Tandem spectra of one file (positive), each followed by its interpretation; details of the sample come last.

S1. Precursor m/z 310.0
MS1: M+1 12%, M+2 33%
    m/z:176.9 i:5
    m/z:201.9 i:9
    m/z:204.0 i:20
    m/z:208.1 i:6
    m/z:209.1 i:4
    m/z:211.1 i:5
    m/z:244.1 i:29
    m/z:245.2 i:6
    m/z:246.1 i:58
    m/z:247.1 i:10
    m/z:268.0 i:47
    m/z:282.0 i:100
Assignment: Reads as inorganic or metal-containing ion. This scan alone may not settle the call. It comes off at 214 s. CE 35.

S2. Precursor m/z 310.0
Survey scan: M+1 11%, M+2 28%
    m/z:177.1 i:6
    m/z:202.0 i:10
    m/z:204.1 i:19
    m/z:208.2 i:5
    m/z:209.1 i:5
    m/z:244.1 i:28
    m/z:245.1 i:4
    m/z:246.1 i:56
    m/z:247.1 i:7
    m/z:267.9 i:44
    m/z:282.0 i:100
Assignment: Reads as inorganic or metal-containing ion. This scan alone may not settle the call. It comes off at 212 s. CE 35.

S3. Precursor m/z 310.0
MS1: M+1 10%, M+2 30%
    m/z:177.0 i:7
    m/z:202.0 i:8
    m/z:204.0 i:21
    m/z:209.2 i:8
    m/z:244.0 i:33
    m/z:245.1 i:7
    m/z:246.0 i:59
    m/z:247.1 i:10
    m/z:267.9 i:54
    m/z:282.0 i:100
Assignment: Reads as inorganic or metal-containing ion. This scan alone may not settle the call. It comes off at 216 s. CE 35.

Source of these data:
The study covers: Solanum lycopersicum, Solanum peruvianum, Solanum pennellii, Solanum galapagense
Acquired on: LTQ-FT (Thermo Fisher Scientific)
Sample metadata: tissue: fruit; cultivar: LA1589; organism: Solanum pimpinellifolium
Project: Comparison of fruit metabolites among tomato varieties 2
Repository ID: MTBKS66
